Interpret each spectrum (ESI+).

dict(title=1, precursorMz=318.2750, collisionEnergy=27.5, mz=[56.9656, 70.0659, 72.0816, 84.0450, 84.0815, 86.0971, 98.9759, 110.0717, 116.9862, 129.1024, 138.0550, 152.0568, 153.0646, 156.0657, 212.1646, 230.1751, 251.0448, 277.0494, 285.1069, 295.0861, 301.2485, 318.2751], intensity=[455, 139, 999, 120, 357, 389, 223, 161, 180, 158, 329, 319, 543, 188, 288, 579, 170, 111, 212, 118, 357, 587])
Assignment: Best ion formula, uncertain: C16H36N3O3+. (p = 0.59).
Peaks:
318.2751: precursor
301.2485: C16H33N2O3+ loss of NH3
230.1751: C12H24NO3+ loss of C4H12N2
156.0657: C7H10NO3+
138.0550: C7H8NO2+
129.1024: C6H13N2O+
110.0717: C5H8N3+
86.0971: C5H12N+
84.0815: C5H10N+
84.0450: C4H6NO+
72.0816: C4H10N+
70.0659: C4H8N+

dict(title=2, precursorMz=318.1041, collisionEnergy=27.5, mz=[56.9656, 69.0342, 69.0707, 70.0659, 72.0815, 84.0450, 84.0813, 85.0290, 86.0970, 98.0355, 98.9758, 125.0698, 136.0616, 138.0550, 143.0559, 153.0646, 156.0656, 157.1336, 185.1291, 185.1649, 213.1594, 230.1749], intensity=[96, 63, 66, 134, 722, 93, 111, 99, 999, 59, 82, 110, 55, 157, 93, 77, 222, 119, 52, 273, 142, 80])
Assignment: Low-mass fragments fit 156.0656 C7H10NO3+, 138.0550 C7H8NO2+, 136.0616 C5H6N5+, 98.0355 C3H4N3O+, 86.0970 C5H12N+, 85.0290 C4H5O2+, 84.0813 C5H10N+. Possible markers: 86.0970 (leucine or isoleucine immonium).

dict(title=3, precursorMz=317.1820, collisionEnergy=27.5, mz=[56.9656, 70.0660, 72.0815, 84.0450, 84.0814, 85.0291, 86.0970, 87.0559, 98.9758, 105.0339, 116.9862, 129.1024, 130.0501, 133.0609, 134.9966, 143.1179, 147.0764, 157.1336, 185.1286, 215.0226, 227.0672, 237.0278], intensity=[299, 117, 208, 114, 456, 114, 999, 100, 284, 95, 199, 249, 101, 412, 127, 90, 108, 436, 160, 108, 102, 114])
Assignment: Best ion formula, uncertain: C13H25N4O5+. This spectrum alone may not be enough to confirm it. (p = 0.74).
Peaks:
185.1286: C9H17N2O2+
157.1336: C8H17N2O+
147.0764: C5H11N2O3+
143.1179: C7H15N2O+
133.0609: C4H9N2O3+
130.0501: C5H8NO3+
129.1024: C6H13N2O+
105.0339: C7H5O+
87.0559: C3H7N2O+
86.0970: C5H12N+
85.0291: C4H5O2+
84.0814: C5H10N+
84.0450: C4H6NO+
72.0815: C4H10N+
70.0660: C4H8N+

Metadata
Species named by the depositors: Citrus trifoliata
MS platform: Q Exactive
Study: Reference metabolome of Citrus trifoliata, several tissues, redundant spectra removed
